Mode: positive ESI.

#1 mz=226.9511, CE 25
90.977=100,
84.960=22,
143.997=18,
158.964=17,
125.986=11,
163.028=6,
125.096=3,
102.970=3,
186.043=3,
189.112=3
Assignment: Likely inorganic or metal-containing ion. The spectrum may be mixed. Retention 948 s.

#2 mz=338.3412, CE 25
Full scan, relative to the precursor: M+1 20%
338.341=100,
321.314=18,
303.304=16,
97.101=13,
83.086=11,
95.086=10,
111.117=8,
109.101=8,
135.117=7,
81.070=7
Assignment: Ion formula C22H44NO+; adduct and structure open. Retention 950 s.
Peaks: 81.070 C6H9+ | 83.086 C6H11+ | 95.086 C7H11+ | 97.101 C7H13+ | 109.101 C8H13+ | 111.117 C8H15+ | 135.117 C10H15+ | 303.304 C22H39+ loss of H2O + NH3 | 338.341 C22H44NO+ (precursor)

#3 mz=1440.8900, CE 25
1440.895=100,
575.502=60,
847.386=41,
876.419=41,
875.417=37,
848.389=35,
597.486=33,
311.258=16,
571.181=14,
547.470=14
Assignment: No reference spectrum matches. No formula scored well. The spectrum may be mixed. Retention 956 s.

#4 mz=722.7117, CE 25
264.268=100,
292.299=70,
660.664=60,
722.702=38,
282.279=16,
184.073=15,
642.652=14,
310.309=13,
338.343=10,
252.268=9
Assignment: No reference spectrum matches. Ranked ion formulas (unconfirmed): C45H92N3O3+, score 0.22. Retention 957 s.

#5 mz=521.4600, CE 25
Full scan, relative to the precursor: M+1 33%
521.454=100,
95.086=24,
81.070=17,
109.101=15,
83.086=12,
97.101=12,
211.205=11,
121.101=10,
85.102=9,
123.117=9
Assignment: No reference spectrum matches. No formula scored well. Fragments with one fitting formula: 123.117 C9H15+, 121.101 C9H13+, 109.101 C8H13+, 97.101 C7H13+, 95.086 C7H11+, 85.102 C6H13+, 83.086 C6H11+, 81.070 C6H9+. Retention 957 s.

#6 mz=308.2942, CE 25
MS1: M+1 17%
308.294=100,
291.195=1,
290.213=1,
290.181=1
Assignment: Best ion formula, uncertain: C20H38NO+. Retention 958 s.

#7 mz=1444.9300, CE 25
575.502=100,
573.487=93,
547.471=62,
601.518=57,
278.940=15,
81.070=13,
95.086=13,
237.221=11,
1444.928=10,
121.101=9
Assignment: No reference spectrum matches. No formula scored well. Fragments with one fitting formula: 121.101 C9H13+, 95.086 C7H11+, 81.070 C6H9+. The spectrum may be mixed. Retention 961 s.

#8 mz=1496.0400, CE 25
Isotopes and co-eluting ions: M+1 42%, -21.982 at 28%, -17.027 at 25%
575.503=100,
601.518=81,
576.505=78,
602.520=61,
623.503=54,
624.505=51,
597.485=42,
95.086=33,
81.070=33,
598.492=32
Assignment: Best ion formula, uncertain: C83H150NO17P2+. The selected precursor is its M+1 isotope peak. Retention 963 s.

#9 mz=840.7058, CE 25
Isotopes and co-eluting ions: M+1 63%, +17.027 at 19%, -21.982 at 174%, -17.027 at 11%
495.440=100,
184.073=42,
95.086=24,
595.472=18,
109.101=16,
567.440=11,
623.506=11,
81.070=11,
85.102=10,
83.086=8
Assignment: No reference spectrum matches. No formula scored well. Fragments with one fitting formula: 109.101 C8H13+, 95.086 C7H11+, 85.102 C6H13+, 83.086 C6H11+, 81.070 C6H9+. Retention 970 s.

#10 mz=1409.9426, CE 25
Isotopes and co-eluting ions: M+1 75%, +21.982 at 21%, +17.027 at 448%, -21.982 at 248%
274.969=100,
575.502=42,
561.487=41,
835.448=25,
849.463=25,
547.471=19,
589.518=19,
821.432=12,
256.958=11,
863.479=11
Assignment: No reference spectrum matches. No formula scored well. Retention 970 s.

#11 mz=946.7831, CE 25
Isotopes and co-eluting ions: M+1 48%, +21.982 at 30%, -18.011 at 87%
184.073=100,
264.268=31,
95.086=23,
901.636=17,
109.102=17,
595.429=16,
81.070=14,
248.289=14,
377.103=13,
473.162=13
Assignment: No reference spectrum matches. No formula scored well. Fragments with one fitting formula: 109.102 C8H13+, 95.086 C7H11+, 81.070 C6H9+. Retention 975 s.

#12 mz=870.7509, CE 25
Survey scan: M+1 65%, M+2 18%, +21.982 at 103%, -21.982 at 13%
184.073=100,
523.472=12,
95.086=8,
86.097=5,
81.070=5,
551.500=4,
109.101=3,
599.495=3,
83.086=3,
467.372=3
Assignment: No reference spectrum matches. No formula scored well. Fragments with one fitting formula: 95.086 C7H11+, 86.097 C5H12N+, 81.070 C6H9+. Retention 976 s.

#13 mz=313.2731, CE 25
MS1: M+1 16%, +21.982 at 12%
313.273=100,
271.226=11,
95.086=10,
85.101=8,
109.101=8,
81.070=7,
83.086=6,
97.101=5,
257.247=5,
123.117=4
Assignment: Ion formula C19H37O3+; adduct and structure open. Possibly formed in the source. Retention 978 s.
Peaks: 81.070 C6H9+ | 83.086 C6H11+ | 85.101 C6H13+ | 95.086 C7H11+ | 97.101 C7H13+ | 109.101 C8H13+ | 123.117 C9H15+ loss of C10H22O3 | 257.247 C16H33O2+ loss of C3H4O | 313.273 C19H37O3+ (precursor)

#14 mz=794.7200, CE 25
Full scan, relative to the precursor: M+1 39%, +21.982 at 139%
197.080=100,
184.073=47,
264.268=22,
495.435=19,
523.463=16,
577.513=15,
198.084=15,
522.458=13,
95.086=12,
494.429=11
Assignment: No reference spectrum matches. No formula scored well. Fragments with one fitting formula: 95.086 C7H11+. Retention 984 s.

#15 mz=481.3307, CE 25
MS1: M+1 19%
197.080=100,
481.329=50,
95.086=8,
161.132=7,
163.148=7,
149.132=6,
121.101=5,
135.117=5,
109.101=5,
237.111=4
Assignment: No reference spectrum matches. Ranked ion formulas (unconfirmed): C31H45O4+, score 0.78. Top candidate: [M+H]+ of C31H44O4. If C31H45O4+: fragment formulas: 237.111 C13H17O4+, 197.080 C10H13O4+, 163.148 C12H19+, 161.132 C12H17+, 149.132 C11H17+, 135.117 C10H15+, 121.101 C9H13+, 109.101 C8H13+, 95.086 C7H11+. Retention 985 s.

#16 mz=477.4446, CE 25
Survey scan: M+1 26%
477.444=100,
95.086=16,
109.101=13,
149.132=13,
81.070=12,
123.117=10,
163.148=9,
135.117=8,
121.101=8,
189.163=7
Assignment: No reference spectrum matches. Ranked ion formulas (unconfirmed): C35H57+, score 0.88. If C35H57+: main product ions: 189.163 C14H21+, 163.148 C12H19+, 149.132 C11H17+, 135.117 C10H15+, 123.117 C9H15+, 121.101 C9H13+, 109.101 C8H13+, 95.086 C7H11+, 81.070 C6H9+. Retention 986 s.

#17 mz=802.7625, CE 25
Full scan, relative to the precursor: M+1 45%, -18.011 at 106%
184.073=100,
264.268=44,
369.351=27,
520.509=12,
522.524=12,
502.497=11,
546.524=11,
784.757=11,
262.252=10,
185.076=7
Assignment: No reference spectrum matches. No formula scored well. Retention 988 s.

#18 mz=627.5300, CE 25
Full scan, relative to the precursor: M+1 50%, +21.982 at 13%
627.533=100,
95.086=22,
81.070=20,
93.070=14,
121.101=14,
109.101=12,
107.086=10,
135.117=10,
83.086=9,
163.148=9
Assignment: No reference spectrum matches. No formula scored well. Fragments with one fitting formula: 163.148 C12H19+, 135.117 C10H15+, 121.101 C9H13+, 109.101 C8H13+, 107.086 C8H11+, 95.086 C7H11+, 93.070 C7H9+, 83.086 C6H11+, 81.070 C6H9+. Retention 990 s.

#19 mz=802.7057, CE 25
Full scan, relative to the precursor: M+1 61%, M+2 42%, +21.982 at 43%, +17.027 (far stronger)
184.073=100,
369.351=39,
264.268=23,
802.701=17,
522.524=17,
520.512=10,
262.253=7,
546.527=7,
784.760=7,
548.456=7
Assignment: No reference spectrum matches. No formula scored well. Retention 990 s.

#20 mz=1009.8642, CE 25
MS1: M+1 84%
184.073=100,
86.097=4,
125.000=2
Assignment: Best ion formula, uncertain: C60H118N2O7P+. Retention 991 s.
Peaks: 184.073 C5H15NO4P+

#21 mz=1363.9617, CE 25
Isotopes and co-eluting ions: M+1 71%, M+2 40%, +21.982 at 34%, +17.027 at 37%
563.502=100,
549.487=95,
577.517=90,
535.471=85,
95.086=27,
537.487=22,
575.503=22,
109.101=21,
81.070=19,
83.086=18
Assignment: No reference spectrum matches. No formula scored well. Fragments with one fitting formula: 109.101 C8H13+, 95.086 C7H11+, 83.086 C6H11+, 81.070 C6H9+. Retention 994 s.

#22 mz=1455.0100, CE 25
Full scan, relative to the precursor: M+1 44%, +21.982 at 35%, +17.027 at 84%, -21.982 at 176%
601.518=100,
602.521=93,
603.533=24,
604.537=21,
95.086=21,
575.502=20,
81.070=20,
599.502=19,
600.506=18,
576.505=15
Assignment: Ion formula C81H147O17P2+; adduct and structure open. The selected precursor is its M+1 isotope peak. Retention 998 s.

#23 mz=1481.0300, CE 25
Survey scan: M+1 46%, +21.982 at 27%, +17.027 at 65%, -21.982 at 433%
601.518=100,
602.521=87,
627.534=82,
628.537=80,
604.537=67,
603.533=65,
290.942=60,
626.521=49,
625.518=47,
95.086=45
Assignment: Best ion formula, uncertain: C81H150NaO17P2+. The selected precursor is its M+1 isotope peak. Retention 999 s.

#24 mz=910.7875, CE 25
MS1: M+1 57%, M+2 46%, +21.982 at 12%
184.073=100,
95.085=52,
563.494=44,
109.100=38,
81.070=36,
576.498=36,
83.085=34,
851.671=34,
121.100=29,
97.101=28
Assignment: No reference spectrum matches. No formula scored well. Fragments with one fitting formula: 97.101 C7H13+, 83.085 C6H11+, 81.070 C6H9+. Retention 999 s.

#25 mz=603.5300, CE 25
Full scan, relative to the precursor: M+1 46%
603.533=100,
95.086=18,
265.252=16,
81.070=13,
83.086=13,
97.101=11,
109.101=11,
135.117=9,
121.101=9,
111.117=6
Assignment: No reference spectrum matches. No formula scored well. Fragments with one fitting formula: 135.117 C10H15+, 121.101 C9H13+, 111.117 C8H15+, 109.101 C8H13+, 97.101 C7H13+, 95.086 C7H11+, 83.086 C6H11+, 81.070 C6H9+. Retention 1002 s.

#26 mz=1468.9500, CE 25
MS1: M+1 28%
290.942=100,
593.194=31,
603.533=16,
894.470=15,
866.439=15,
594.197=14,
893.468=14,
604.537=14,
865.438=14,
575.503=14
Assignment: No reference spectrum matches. No formula scored well. Retention 1006 s.

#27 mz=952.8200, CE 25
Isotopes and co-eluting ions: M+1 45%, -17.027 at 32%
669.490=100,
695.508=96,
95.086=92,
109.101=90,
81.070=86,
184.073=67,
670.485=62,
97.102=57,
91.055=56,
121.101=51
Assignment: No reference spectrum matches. No formula scored well. Fragments with one fitting formula: 121.101 C9H13+, 109.101 C8H13+, 97.102 C7H13+, 95.086 C7H11+, 91.055 C7H7+. Commonly read as 91.055 (benzyl or tropylium), though other structures fit. Retention 1006 s.

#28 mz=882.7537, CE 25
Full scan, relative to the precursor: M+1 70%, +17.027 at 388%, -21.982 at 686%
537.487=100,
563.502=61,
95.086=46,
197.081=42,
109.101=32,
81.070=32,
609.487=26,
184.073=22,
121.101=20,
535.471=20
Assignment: Best ion formula, uncertain: C56H100NO6+. Retention 1007 s.
Peaks: 81.070 C6H9+ | 95.086 C7H11+ | 109.101 C8H13+ | 121.101 C9H13+ | 184.073 C9H12O4+• | 197.081 C10H13O4+ | 535.471 C34H63O4+ | 537.487 C34H65O4+ | 563.502 C36H67O4+ | 609.487 C40H65O4+

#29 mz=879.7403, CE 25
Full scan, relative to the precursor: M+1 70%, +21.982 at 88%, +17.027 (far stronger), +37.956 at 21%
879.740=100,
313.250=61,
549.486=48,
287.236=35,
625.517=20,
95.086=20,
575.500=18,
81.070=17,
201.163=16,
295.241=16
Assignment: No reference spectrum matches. No formula scored well. Fragments with one fitting formula: 95.086 C7H11+, 81.070 C6H9+. Retention 1010 s.

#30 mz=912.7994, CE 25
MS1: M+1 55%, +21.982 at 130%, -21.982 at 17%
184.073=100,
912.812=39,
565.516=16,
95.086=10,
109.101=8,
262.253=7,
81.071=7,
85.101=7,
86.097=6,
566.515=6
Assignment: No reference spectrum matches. No formula scored well. Fragments with one fitting formula: 109.101 C8H13+, 95.086 C7H11+, 86.097 C5H12N+, 85.101 C6H13+. Retention 1011 s.

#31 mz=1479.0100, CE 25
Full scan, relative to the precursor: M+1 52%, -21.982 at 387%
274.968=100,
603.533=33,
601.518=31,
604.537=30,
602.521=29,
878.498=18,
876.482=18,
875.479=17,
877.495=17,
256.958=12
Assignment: Best ion formula, uncertain: C81H148NaO17P2+. The selected precursor is its M+1 isotope peak. Retention 1012 s.

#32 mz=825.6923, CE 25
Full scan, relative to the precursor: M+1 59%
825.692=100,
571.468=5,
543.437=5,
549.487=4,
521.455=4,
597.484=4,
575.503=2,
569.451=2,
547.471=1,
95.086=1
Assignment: Ion formula C51H94NaO6+; adduct and structure open. Retention 1014 s.
Peaks: 95.086 C7H11+ | 543.437 C33H60NaO4+ | 597.484 C37H66NaO4+ | 825.692 C51H94NaO6+ (precursor)

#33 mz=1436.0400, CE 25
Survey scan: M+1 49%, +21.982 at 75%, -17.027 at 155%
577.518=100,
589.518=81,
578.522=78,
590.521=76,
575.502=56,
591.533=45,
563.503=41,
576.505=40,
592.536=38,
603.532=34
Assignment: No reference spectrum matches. No formula scored well. Retention 1017 s.

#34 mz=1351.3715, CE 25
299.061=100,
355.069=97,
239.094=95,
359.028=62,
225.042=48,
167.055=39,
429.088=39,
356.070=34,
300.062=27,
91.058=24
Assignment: Likely siloxane background ion. Retention 1017 s.

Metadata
Source: Homo sapiens
Acquired on: ABI Sciex 6600 TripleTOF
This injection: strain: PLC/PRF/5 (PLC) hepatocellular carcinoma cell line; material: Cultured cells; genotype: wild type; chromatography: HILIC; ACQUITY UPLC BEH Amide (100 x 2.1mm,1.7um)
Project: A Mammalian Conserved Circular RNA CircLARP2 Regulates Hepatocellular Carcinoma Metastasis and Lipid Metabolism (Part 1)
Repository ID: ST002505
